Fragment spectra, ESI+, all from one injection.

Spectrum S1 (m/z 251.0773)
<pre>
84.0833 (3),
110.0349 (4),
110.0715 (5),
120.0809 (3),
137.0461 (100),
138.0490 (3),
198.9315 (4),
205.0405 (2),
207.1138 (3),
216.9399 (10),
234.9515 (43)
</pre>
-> Tentative composition C10H11N4O4+. Elutes at 2.2 min.
Peak formulas, by exact mass: 110.0349 = C4H4N3O+; 110.0715 = C5H8N3+; 137.0461 = C5H5N4O+
Chance of each structure: 0.10 O=c1[nH]cnc2c1ncn2C1C=C(O)C(CO)O1 as [M+H]+ (in silico); 0.07 Inosine, O=c1nc[nH]c2c1ncn2C1OC(CO)C(O)C1O as [M+H-H2O]+; 0.07 O=c1[nH]cnc2c1ncn2C1OC(CO)=CC1O as [M+H]+; 0.76 not listed

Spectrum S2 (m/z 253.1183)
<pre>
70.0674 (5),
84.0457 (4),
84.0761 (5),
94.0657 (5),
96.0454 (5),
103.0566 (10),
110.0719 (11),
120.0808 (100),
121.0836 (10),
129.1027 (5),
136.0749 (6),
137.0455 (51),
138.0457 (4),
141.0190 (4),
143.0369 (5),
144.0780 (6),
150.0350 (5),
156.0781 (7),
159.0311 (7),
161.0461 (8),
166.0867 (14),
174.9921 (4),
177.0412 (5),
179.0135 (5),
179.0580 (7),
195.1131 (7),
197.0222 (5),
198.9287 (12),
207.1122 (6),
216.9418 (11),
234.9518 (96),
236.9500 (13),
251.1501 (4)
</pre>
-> The ion is C12H17N2O4+. A better scan would help confirm this. Much of the strong signal is not assigned to this ion. Elutes at 2.3 min.

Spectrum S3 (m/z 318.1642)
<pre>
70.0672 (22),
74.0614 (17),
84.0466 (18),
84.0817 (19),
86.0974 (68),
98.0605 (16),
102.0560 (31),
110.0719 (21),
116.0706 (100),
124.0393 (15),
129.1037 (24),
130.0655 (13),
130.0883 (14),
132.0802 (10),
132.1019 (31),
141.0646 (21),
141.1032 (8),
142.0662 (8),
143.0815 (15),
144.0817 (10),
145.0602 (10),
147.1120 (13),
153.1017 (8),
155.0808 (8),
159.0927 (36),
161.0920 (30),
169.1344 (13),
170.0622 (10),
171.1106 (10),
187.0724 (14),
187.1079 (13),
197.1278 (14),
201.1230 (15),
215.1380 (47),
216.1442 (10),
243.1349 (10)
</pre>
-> Low-mass fragments fit 161.0920 C6H13N2O3+, 143.0815 C6H11N2O2+, 132.1019 C6H14NO2+, 130.0655 C9H8N+, 124.0393 C6H6NO2+, 116.0706 C5H10NO2+, 110.0719 C5H8N3+, 98.0605 C5H8NO+. Possible markers: 110.0719 (histidine immonium). Elutes at 2.5 min.

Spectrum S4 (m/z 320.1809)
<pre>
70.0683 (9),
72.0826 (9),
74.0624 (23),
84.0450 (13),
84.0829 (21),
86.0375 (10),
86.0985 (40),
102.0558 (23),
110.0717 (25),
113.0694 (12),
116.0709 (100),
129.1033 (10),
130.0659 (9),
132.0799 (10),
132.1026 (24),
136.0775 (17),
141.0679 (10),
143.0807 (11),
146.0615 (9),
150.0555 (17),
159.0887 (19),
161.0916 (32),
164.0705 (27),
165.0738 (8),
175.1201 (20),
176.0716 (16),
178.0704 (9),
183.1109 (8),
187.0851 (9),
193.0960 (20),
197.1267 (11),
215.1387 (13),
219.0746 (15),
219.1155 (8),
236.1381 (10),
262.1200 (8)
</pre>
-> Likely formula C13H25N3O6 ([M+H]+, ion C13H26N3O6+). A better scan would help confirm this. Elutes at 2.6 min.
Peak formulas, by exact mass: 84.0450 = C4H6NO+; 102.0558 = C4H8NO2+; 110.0717 = C5H8N3+; 116.0709 = C5H10NO2+; 129.1033 = C6H13N2O+; 130.0659 = C9H8N+; 132.1026 = C6H14NO2+; 150.0555 = C8H8NO2+; 161.0916 = C6H13N2O3+; 164.0705 = C9H10NO2+; 176.0716 = C10H10NO2+; 178.0704 = C6H12NO5+; 215.1387 = C10H19N2O3+
Chance of each structure for C13H25N3O6 [M+H]+: 0.07 Ser-Thr-Ile, CCC(C)C(NC(=O)C(NC(=O)C(N)CO)C(C)O)C(=O)O; 0.03 Ser-Thr-Leu, CC(C)CC(NC(=O)C(NC(=O)C(N)CO)C(C)O)C(=O)O; 0.90 not listed

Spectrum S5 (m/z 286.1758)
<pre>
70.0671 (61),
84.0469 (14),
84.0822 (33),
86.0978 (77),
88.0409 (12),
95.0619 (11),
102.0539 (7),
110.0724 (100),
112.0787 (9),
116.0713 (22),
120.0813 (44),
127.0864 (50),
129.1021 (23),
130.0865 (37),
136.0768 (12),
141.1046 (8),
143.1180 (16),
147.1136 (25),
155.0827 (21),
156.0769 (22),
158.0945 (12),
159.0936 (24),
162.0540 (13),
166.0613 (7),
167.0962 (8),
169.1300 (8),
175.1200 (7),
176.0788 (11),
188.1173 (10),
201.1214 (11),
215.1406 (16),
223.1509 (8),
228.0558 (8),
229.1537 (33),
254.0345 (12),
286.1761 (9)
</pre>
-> Tentative composition C13H24N3O4+. This spectrum alone may not be enough to confirm it. Elutes at 3.0 min.
Peak formulas, by exact mass: 116.0713 = C5H10NO2+; 127.0864 = C6H11N2O+; 129.1021 = C6H13N2O+; 130.0865 = C6H12NO2+; 136.0768 = C8H10NO+; 143.1180 = C7H15N2O+; 147.1136 = C6H15N2O2+; 155.0827 = C7H11N2O2+; 156.0769 = C6H10N3O2+; 286.1761 = precursor

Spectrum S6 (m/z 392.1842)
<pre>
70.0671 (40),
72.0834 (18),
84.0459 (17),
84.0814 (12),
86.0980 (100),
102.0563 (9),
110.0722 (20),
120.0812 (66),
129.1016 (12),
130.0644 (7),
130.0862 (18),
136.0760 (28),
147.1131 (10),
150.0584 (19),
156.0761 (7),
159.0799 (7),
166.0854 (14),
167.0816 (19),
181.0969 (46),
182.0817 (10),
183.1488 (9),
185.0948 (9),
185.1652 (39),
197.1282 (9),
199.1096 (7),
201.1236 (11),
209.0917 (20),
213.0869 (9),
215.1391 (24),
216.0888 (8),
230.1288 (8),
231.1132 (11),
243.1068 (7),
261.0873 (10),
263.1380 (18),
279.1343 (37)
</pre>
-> Likely formula C16H29N3O6S ([M+H]+, ion C16H30N3O6S+). A better scan would help confirm this. Elutes at 3.3 min.
Peak formulas, by exact mass: 84.0814 = C5H10N+; 110.0722 = C5H8N3+; 129.1016 = C6H13N2O+; 130.0644 = C9H8N+; 130.0862 = C6H12NO2+; 136.0760 = C8H10NO+; 147.1131 = C6H15N2O2+; 150.0584 = C5H12NO2S+; 156.0761 = C6H10N3O2+; 159.0799 = C11H11O+; 167.0816 = C8H11N2O2+; 181.0969 = C9H13N2O2+; 182.0817 = C9H12NO3+; 183.1488 = C10H19N2O+; 185.1652 = C10H21N2O+; 197.1282 = C10H17N2O2+; 201.1236 = C9H17N2O3+; 209.0917 = C10H13N2O3+; 213.0869 = C9H13N2O4+; 215.1391 = C10H19N2O3+; 230.1288 = C13H16N3O+; 231.1132 = C13H15N2O2+; 279.1343 = C14H19N2O4+

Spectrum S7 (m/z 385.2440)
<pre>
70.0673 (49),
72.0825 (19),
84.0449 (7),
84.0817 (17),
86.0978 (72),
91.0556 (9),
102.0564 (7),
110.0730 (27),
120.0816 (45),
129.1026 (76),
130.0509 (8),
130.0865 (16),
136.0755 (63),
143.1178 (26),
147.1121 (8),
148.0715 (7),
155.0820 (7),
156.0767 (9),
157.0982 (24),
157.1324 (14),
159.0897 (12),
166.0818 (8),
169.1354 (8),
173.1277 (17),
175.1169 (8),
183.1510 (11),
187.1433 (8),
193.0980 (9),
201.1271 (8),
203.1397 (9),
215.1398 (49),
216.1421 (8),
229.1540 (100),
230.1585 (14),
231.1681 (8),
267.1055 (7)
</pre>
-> Likely formula C18H32N4O5 ([M+H]+, ion C18H33N4O5+). Elutes at 3.4 min.
Peak formulas, by exact mass: 84.0449 = C4H6NO+; 84.0817 = C5H10N+; 129.1026 = C6H13N2O+; 130.0509 = C5H8NO3+; 130.0865 = C6H12NO2+; 136.0755 = C8H10NO+; 143.1178 = C7H15N2O+; 147.1121 = C6H15N2O2+; 148.0715 = C4H10N3O3+; 155.0820 = C7H11N2O2+; 156.0767 = C6H10N3O2+; 157.0982 = C7H13N2O2+; 166.0818 = C4H12N3O4+; 193.0980 = C10H13N2O2+; 201.1271 = C14H17O+; 203.1397 = C9H19N2O3+; 215.1398 = C10H19N2O3+
Chance of each structure for C18H32N4O5 [M+H]+: 0.07 CCC(C)C(NC(=O)C1CCCN1C(=O)C(NC(=O)CN)C(C)C)C(=O)O (in silico); 0.04 CC(C)CC(NC(=O)C1CCCN1C(=O)C(NC(=O)CN)C(C)C)C(=O)O (in silico); 0.89 not listed

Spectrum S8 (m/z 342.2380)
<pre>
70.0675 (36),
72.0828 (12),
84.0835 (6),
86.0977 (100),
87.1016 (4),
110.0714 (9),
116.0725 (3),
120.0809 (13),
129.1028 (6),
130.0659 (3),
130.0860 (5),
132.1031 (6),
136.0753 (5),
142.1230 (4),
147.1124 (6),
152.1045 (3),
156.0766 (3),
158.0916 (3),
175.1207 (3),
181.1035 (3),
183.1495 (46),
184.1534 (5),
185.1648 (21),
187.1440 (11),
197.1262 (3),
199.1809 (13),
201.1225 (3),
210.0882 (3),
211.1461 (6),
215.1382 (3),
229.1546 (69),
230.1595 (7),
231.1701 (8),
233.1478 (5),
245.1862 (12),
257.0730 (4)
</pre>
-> Likely formula C17H31N3O4 ([M+H]+, ion C17H32N3O4+). Class: Carboxylic acids and derivatives. Elutes at 3.5 min.
Peak formulas, by exact mass: 110.0714 = C5H8N3+; 129.1028 = C6H13N2O+; 130.0860 = C6H12NO2+; 132.1031 = C6H14NO2+; 136.0753 = C8H10NO+; 147.1124 = C6H15N2O2+; 183.1495 = C10H19N2O+; 185.1648 = C10H21N2O+; 187.1440 = C9H19N2O2+; 199.1809 = C11H23N2O+; 229.1546 = C11H21N2O3+; 231.1701 = C11H23N2O3+; 245.1862 = C12H25N2O3+

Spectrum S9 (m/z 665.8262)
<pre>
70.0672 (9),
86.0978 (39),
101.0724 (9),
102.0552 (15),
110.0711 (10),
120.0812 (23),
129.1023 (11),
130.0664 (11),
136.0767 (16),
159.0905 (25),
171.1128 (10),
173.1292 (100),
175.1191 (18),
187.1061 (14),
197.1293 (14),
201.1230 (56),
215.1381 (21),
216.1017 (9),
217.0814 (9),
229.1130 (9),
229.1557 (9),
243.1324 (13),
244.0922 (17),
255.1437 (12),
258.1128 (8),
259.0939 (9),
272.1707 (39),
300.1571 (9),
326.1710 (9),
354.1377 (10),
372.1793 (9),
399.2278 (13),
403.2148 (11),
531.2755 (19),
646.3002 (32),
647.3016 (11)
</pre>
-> Low-mass fragments fit 173.1292 C8H17N2O2+, 171.1128 C8H15N2O2+, 129.1023 C6H13N2O+, 110.0711 C5H8N3+, 102.0552 C4H8NO2+. Elutes at 3.6 min.

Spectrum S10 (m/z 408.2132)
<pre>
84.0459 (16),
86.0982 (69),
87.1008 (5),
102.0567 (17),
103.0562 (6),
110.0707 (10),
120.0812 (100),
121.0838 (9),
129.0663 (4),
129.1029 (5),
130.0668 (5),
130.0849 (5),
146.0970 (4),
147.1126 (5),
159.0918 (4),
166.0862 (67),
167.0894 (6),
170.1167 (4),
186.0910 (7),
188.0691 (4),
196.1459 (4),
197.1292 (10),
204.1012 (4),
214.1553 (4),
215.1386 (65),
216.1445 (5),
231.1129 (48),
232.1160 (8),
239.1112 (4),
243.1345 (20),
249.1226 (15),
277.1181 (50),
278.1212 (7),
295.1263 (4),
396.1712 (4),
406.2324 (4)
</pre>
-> Likely formula C20H29N3O6 ([M+H]+, ion C20H30N3O6+). Elutes at 3.7 min.
Peak formulas, by exact mass: 110.0707 = C5H8N3+; 129.1029 = C6H13N2O+; 146.0970 = C10H12N+; 147.1126 = C6H15N2O2+; 166.0862 = C9H12NO2+; 186.0910 = C12H12NO+; 197.1292 = C10H17N2O2+; 214.1553 = C10H20N3O2+; 215.1386 = C10H19N2O3+; 231.1129 = C13H15N2O2+; 243.1345 = C11H19N2O4+; 277.1181 = C14H17N2O4+
Chance of each structure for C20H29N3O6 [M+H]+: 0.17 Ile-Glu-Phe, CCC(C)C(N)C(=O)NC(CCC(=O)O)C(=O)NC(Cc1ccccc1)C(=O)O; 0.13 Leu-Glu-Phe, CC(C)CC(N)C(=O)NC(CCC(=O)O)C(=O)NC(Cc1ccccc1)C(=O)O; 0.70 not listed

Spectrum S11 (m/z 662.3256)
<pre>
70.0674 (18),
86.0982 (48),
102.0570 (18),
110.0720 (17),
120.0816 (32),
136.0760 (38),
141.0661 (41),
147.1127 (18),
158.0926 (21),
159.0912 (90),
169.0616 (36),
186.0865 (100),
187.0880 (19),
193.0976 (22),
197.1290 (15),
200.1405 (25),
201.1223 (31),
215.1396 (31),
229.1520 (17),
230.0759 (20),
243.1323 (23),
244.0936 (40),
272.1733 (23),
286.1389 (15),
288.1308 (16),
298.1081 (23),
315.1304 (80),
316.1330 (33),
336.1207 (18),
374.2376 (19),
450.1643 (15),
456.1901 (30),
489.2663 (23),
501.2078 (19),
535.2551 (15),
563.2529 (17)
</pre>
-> Low-mass fragments fit 158.0926 C6H12N3O2+, 147.1127 C6H15N2O2+, 141.0661 C6H9N2O2+, 136.0760 C8H10NO+. Possible markers: 136.0760 (tyrosine immonium). Elutes at 3.8 min.

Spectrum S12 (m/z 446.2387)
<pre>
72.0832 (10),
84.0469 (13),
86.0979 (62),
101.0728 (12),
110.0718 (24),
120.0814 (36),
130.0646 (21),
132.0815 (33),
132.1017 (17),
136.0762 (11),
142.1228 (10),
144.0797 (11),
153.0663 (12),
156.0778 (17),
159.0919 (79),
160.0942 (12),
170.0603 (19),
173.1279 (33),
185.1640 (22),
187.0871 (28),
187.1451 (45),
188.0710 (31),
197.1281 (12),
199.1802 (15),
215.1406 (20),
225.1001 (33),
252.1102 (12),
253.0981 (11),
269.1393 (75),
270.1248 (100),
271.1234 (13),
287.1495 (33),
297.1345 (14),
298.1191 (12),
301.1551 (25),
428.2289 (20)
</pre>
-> [M+H]+ of C22H31N5O5; a weak lead is CCC(C)C(NC(=O)C(N)CCC(N)=O)C(=O)NC(Cc1c[nH]c2ccccc12)C(=O)O or something close to it. Elutes at 3.8 min.
Peak formulas, by exact mass: 110.0718 = C5H8N3+; 130.0646 = C9H8N+; 132.0815 = C9H10N+; 132.1017 = C6H14NO2+; 136.0762 = C8H10NO+; 142.1228 = C8H16NO+; 153.0663 = C7H9N2O2+; 156.0778 = C6H10N3O2+; 159.0919 = C10H11N2+; 170.0603 = C11H8NO+; 173.1279 = C8H17N2O2+; 187.0871 = C11H11N2O+; 187.1451 = C9H19N2O2+; 188.0710 = C11H10NO2+; 197.1281 = C10H17N2O2+; 199.1802 = C11H23N2O+; 225.1001 = C11H15NO4+•; 252.1102 = C10H14N5O3+; 253.0981 = C15H13N2O2+; 270.1248 = C15H16N3O2+; 271.1234 = C19H15N2+; 297.1345 = C16H17N4O2+; 298.1191 = C16H16N3O3+; 301.1551 = C17H21N2O3+; 428.2289 = C22H30N5O4+

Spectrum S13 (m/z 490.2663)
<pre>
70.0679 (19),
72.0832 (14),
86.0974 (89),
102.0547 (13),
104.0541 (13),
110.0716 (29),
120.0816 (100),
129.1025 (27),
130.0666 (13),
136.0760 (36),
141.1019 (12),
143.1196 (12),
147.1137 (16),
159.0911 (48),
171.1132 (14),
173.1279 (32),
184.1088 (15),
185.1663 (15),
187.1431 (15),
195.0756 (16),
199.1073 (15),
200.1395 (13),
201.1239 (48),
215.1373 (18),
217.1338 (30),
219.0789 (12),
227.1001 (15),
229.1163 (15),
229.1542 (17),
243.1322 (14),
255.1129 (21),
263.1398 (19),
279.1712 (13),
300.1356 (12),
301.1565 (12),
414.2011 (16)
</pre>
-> Low-mass fragments fit 171.1132 C8H15N2O2+, 136.0760 C8H10NO+, 129.1025 C6H13N2O+, 110.0716 C5H8N3+, 102.0547 C4H8NO2+. Possible markers: 136.0760 (tyrosine immonium), 110.0716 (histidine immonium). Elutes at 3.8 min.

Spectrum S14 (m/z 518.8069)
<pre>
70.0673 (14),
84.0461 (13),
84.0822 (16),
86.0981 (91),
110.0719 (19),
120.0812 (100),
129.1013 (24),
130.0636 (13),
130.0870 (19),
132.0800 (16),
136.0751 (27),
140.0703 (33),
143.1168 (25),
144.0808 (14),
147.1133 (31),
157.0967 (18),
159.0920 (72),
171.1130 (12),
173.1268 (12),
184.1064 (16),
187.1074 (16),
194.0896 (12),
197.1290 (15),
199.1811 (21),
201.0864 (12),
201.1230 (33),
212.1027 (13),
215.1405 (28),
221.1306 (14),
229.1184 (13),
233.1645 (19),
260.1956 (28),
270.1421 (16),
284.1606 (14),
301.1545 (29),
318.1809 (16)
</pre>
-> Low-mass fragments fit 171.1130 C8H15N2O2+, 159.0920 C10H11N2+, 147.1133 C6H15N2O2+, 144.0808 C10H10N+, 130.0870 C6H12NO2+, 110.0719 C5H8N3+. Possible markers: 159.0920 (tryptophan immonium), 110.0719 (histidine immonium). Elutes at 3.8 min.

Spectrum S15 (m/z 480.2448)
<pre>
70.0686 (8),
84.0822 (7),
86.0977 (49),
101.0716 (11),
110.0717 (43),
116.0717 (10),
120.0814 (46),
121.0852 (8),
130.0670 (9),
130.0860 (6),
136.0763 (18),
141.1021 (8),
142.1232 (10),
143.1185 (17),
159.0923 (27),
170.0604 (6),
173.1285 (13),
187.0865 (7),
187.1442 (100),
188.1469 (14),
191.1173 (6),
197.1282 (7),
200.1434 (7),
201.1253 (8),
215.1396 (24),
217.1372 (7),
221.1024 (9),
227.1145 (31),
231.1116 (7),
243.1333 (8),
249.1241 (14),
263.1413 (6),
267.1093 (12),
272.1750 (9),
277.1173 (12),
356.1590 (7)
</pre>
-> Low-mass fragments fit 173.1285 C8H17N2O2+, 159.0923 C10H11N2+, 143.1185 C7H15N2O+, 142.1232 C8H16NO+, 141.1021 C7H13N2O+, 136.0763 C8H10NO+, 130.0860 C6H12NO2+, 110.0717 C5H8N3+, 101.0716 C4H9N2O+. Possible markers: 159.0923 (tryptophan immonium), 136.0763 (tyrosine immonium), 110.0717 (histidine immonium). Elutes at 3.9 min.

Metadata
Organism or sample type: Mus musculus
Instrument: maXis
Preparation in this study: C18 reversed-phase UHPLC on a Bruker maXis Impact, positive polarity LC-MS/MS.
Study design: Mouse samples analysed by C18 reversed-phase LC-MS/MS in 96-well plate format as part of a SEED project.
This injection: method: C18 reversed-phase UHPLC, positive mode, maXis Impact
Title: SEED - select analysis files
Accession: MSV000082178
